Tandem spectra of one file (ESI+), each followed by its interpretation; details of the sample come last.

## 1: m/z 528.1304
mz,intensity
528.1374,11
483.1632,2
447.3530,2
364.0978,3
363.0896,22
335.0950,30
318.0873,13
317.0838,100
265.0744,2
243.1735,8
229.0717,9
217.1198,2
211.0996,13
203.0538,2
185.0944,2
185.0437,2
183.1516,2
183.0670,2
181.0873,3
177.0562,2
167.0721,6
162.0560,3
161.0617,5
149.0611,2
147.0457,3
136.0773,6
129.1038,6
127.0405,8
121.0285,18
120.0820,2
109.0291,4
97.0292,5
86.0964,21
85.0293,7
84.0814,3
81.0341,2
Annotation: Low-mass fragments fit 97.0292 C5H5O2+, 86.0964 C5H12N+, 85.0293 C4H5O2+. RT = 2.2 min

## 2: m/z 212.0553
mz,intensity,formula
195.0483,9,
194.0448,70,C9H8NO4+ loss of H2O
167.0534,12,
166.0499,100,C8H8NO3+ loss of CH2O2
165.0423,1,
151.0265,8,
149.0472,6,
141.0547,3,
139.0584,1,
138.0549,14,C7H8NO2+ loss of C2H2O3
124.0471,1,
123.0440,14,C7H7O2+ loss of C2H3NO3
122.0600,12,C7H8NO+ loss of C2H2O4
111.0633,3,
110.0601,35,C6H8NO+
107.0367,2,
96.0525,2,
95.0491,21,C6H7O+
Annotation: [M+H]+ of C9H9NO5, probably DIMBOA, COc1ccc2c(c1)OC(O)C(=O)N2O. Class: Benzoxazines. (p = 0.80). RT = 2.1 min.
Possible structures for C9H9NO5 [M+H]+ (probability): DIMBOA, COc1ccc2c(c1)OC(O)C(=O)N2O: 0.80; none of these: 0.20

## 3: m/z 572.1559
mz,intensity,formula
542.1421,25,
541.1395,91,C21H28NNaO14+•
393.1011,28,
365.1122,15,C17H19NO8+•
348.1015,23,
347.0950,100,
331.0995,35,C12H20NaO9+
319.1025,6,C13H19O9+
303.1101,17,C16H17NO5+•
287.0739,23,C10H16NaO8+
259.0788,25,C9H16NaO7+
252.0755,8,
247.1363,6,
245.0678,17,C13H11NO4+•
229.1254,15,
203.0526,29,C6H12NaO6+
202.0443,23,
201.0371,74,C6H10NaO6+
185.0421,35,C6H10NaO5+
177.0556,6,C10H9O3+
169.0472,32,C6H10NaO4+
166.0524,13,
164.0364,20,
162.0568,11,
157.0498,14,C7H9O4+
147.0454,6,
141.0521,28,C5H10NaO3+
127.1128,9,C8H15O+
127.0390,22,C6H7O3+
113.0211,31,C3H6NaO3+
112.0144,13,
109.0296,17,
97.0294,18,C5H5O2+
95.0113,13,C3H4NaO2+
86.0965,20,C5H12N+
85.0293,16,C4H5O2+
Annotation: Tentative composition C22H31NNaO15+. (p = 0.64). RT = 2.1 min

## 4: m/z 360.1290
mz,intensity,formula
249.0597,2,
248.0762,3,
232.0531,2,
231.0499,19,C9H11O7+
230.0658,3,
213.0396,4,C9H9O6+
203.0707,2,
200.0329,2,
189.0394,3,
163.1119,4,
161.0601,2,
160.0322,3,
159.0288,35,C6H7O5+
147.0288,5,C5H7O5+
146.0528,4,
145.1010,4,
145.0495,56,C6H9O4+
129.0182,5,C5H5O4+
128.0422,8,
127.0389,100,C6H7O3+
126.0549,6,
117.0183,2,
110.0317,3,
109.0284,32,C6H5O2+
108.0443,10,
106.0216,2,
105.0182,42,C3H5O4+
99.0440,18,C5H7O2+
98.0318,3,
97.0284,54,C5H5O2+
91.0390,2,
87.0077,18,C3H3O3+
86.0965,4,
86.0317,4,
85.0285,79,C4H5O2+
81.0337,14,C5H5O+
Annotation: [M+NH4]+ of C15H18O9; probably O=C(O)CC(=O)OCC1OC(Oc2ccccc2)C(O)C(O)C1O or a near isomer. (p = 0.72). RT = 2.2 min.
Possible structures for C15H18O9 [M+NH4]+ (probability): O=C(O)CC(=O)OCC1OC(Oc2ccccc2)C(O)C(O)C1O: 0.72; none of these: 0.28

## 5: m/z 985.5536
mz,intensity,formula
495.2864,3,
494.2838,33,
493.2808,100,
476.2541,2,
465.2575,2,
464.2540,5,
451.2408,1,
450.2386,3,
419.1965,2,
348.1597,1,
322.1436,2,
266.0890,2,
265.0857,14,
253.0863,1,
251.0699,5,C16H11O3+
229.2023,6,C11H25N4O+
214.1913,3,
212.1757,2,
155.1179,8,C8H15N2O+
129.1386,2,
120.0573,2,
119.0492,2,
112.1121,2,
100.0757,2,
98.0964,4,C6H12N+
84.0809,1,
Annotation: Tentative composition C56H73N8O8+. (p = 0.62). RT = 2.1 min

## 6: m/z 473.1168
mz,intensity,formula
429.2097,11,
429.1484,7,
353.1567,10,
305.1494,14,
289.1290,7,
288.1223,32,
264.0889,4,
260.0995,25,
259.0963,100,C15H15O4+
248.0533,33,C10H11NNaO5+
246.0796,14,C16H10N2O+•
234.0790,8,
218.0814,16,C12H12NO3+
217.0527,8,
207.0667,4,
203.0844,10,
191.0727,7,
189.0569,4,
177.0544,24,C10H9O3+
166.0516,9,
161.0604,5,C10H9O2+
160.0759,13,C10H10NO+
151.0408,8,
147.0460,8,
145.0499,17,C6H9O4+
137.0611,11,
136.0768,7,C8H10NO+
127.0391,17,C6H7O3+
121.0298,11,
109.0294,9,C6H5O2+
103.0763,10,C5H11O2+
103.0400,8,C4H7O3+
97.1022,4,
97.0294,11,C5H5O2+
86.0965,27,C5H12N+
85.0285,23,C4H5O2+
Annotation: Tentative composition C20H22N2NaO10+. Another ion of the same compound would help confirm this. (p = 0.64). RT = 2.1 min

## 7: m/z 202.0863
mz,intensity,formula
202.0862,16,precursor
190.0669,1,
188.0379,2,
177.0070,11,
170.0602,8,C11H8NO+ loss of CH4O
162.0076,2,
161.0793,13,
160.0758,100,C10H10NO+ loss of C2H2O
158.9966,13,
158.0967,1,
157.0761,10,
148.0840,2,
147.0804,31,C10H11O+ loss of C2HNO
145.0529,2,
144.0442,2,
143.0731,4,
142.0649,2,
139.9820,3,
137.0286,1,
134.9964,6,
130.0654,2,
129.0697,3,
128.0231,4,
125.0960,1,
119.0179,1,
116.9860,11,
110.0124,1,
98.9753,13,
97.0282,1,
86.0965,3,
84.9596,1,
81.0697,1,
Annotation: Tentative composition C12H12NO2+. (p = 0.68). RT = 2.1 min.
Possible structures for C12H13NO3 [M+H-H2O]+ (probability): methyl 3-hydroxy-3-(1H-indol-3-yl)propanoate, COC(=O)CC(O)c1c[nH]c2ccccc12: 0.16; none of these: 0.84

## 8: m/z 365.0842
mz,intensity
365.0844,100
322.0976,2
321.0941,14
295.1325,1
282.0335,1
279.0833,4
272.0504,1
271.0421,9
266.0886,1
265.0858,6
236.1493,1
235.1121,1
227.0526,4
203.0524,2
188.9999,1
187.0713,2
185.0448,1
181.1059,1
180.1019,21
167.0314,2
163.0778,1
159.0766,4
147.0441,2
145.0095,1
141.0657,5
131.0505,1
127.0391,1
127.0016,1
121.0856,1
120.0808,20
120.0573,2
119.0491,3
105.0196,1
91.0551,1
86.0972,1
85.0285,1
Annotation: Neutral losses: CO2 to 321.0941, C3H2O3 to 279.0833. Low-mass fragments fit 141.0657 C6H9N2O2+, 120.0808 C8H10N+, 85.0285 C4H5O2+. RT = 2.2 min

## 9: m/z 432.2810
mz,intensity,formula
416.1250,7,
415.2540,22,C18H39O10+ loss of NH3
415.1134,30,
371.2327,4,
271.1514,19,
269.0856,3,
268.0815,32,
252.1885,13,
251.1891,7,
250.0736,4,
237.1136,3,
215.0374,8,
201.1275,5,C14H17O+
177.1123,21,C8H17O4+
168.0292,12,C7H6NO4+
166.0499,11,C8H8NO3+
149.0444,5,
148.0392,38,
147.0461,6,
134.0912,5,
133.0859,78,C6H13O3+
127.0390,14,C6H7O3+
124.0394,25,
118.0950,4,
117.0910,12,C6H13O2+
109.0298,10,
106.0287,11,
99.0446,3,
97.0287,8,C5H5O2+
90.0638,5,
89.0598,100,C4H9O2+
87.0441,8,C4H7O2+
86.0965,12,
85.0285,14,C4H5O2+
84.0454,5,
81.0343,5,C5H5O+
Annotation: Tentative composition C18H42NO10+. Another ion of the same compound would help confirm this. (p = 0.80). RT = 2.1 min

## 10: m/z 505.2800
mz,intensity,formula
505.2806,100,precursor
463.2414,15,
462.2384,40,C27H32N3O4+ loss of C2H5N
451.2421,5,
450.2386,11,C26H32N3O4+ loss of C3H5N
449.2260,4,
448.2226,12,C26H30N3O4+ loss of C3H7N
420.1989,5,
419.1958,15,C25H27N2O4+ loss of C4H10N2
417.1809,6,C25H25N2O4+ loss of C4H12N2
363.1709,3,
348.1228,4,C21H18NO4+
266.0889,14,
265.0855,68,C17H13O3+
212.0553,10,C7H8N4O4+•
198.1600,9,C10H20N3O+
195.0485,3,
194.0447,35,C9H8NO4+
186.1604,2,
184.1443,8,C9H18N3O+
178.0493,3,
166.0499,31,C8H8NO3+
155.1543,3,C9H19N2+
155.1179,7,C8H15N2O+
153.1022,16,C8H13N2O+
120.0574,7,C8H8O+•
119.0491,10,C8H7O+
115.0388,2,
110.0965,7,C7H12N+
110.0600,2,
100.1120,4,C6H14N+
98.0965,9,C6H12N+
97.0285,3,
86.0965,4,C5H12N+
85.0285,3,
84.0809,12,C5H10N+
Annotation: Tentative composition C29H37N4O4+. (p = 0.59). RT = 2.2 min

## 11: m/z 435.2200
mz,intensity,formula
435.2200,100,precursor
274.1702,2,
273.1668,10,C12H26NaO5+
120.0807,1,
Annotation: C18H36NaO10+; most likely C18H36O10 as [M+Na]+. No structure assigned. A better scan would help confirm this. (p = 0.91). RT = 2.1 min

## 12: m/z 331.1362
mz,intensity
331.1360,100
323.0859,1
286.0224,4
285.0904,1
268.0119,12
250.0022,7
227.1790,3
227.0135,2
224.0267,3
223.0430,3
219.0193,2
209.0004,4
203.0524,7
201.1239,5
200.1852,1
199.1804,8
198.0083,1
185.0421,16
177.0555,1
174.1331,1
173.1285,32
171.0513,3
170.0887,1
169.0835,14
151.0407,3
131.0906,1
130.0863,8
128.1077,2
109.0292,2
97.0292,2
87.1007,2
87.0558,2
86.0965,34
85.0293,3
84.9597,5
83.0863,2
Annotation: Neutral losses: C6H10O5 to 169.0835. Low-mass fragments fit 128.1077 C7H14NO+, 109.0292 C6H5O2+, 97.0292 C5H5O2+, 87.0558 C3H7N2O+, 86.0965 C5H12N+, 85.0293 C4H5O2+, 83.0863 C6H11+. RT = 2.2 min

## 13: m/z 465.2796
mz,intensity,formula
465.2727,9,
407.1967,9,
304.2367,16,
303.2274,59,C14H28N6Na+
286.2243,12,
285.2167,60,
223.1910,3,
222.1853,37,C14H24NO+
210.0902,3,
209.0806,20,
181.1239,4,
181.0877,4,
177.0574,9,
163.1138,3,
159.1158,9,C12H15+
156.0783,3,
153.0932,3,
149.0612,4,
148.1180,8,
147.1148,98,
147.0453,7,
136.0767,8,C8H10NO+
135.1176,3,
130.0863,43,C6H12NO2+
129.1035,4,
127.0407,9,
120.0821,10,
110.0725,3,
109.0294,7,C6H5O2+
97.0294,9,C5H5O2+
95.0864,3,
86.0974,14,C5H12N+
85.0294,14,C4H5O2+
84.0809,100,C5H10N+
84.0452,4,
81.0704,4,
Annotation: Tentative composition C20H38N6NaO5+. Another ion of the same compound would help confirm this. (p = 0.71). RT = 2.2 min

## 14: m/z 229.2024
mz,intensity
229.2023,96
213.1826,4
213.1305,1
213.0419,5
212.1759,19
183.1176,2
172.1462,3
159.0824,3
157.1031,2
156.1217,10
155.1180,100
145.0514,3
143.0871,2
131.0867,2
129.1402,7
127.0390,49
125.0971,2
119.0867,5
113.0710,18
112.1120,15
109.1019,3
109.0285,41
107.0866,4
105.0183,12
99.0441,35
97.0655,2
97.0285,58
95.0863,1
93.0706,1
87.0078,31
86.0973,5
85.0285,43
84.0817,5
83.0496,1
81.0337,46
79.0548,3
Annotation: The ion is C11H25N4O+. A better scan would help confirm this. RT = 2.2 min

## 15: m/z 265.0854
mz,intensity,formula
265.0862,36,precursor
248.0797,3,
247.0792,4,
237.0945,5,
219.0840,5,
217.0891,4,
205.0882,3,
191.0872,2,
178.0602,3,
177.0548,25,C10H9O3+ loss of C7H4
173.0619,4,
170.0948,3,
161.0255,3,
147.0428,3,
146.0363,24,C9H6O2+•
145.0287,15,C9H5O2+
127.0407,4,
126.0552,6,
121.0603,7,
121.0298,5,
120.0819,7,
120.0573,86,C8H8O+•
119.0492,100,C8H7O+
117.0335,6,C8H5O+
109.0293,4,
108.0443,10,
105.0708,2,
105.0195,4,
103.0753,15,
97.0295,4,C5H5O2+
95.0860,2,
92.0585,3,
91.0542,43,C7H7+
86.0972,5,
85.0284,6,C4H5O2+
81.0343,4,
Annotation: Tentative composition C17H13O3+. (p = 0.59). RT = 2.2 min

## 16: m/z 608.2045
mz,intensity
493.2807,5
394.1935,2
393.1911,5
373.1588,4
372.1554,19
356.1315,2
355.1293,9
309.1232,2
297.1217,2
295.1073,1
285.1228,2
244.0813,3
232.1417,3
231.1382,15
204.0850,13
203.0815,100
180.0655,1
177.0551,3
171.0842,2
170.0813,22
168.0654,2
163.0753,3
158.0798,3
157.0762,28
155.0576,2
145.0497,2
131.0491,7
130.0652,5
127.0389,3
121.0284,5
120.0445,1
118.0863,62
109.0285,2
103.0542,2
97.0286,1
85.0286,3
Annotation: Low-mass fragments fit 157.0762 C10H9N2+, 118.0863 C5H12NO2+. RT = 2.2 min

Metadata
Organism or sample type: Zea mays with Bacillus subtilis
Mass spectrometer: Q-Exactive
Preparation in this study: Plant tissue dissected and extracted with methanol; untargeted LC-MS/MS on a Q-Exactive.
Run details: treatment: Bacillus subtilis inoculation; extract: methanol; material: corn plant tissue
Data set: Corn-Bacillus Interaction V
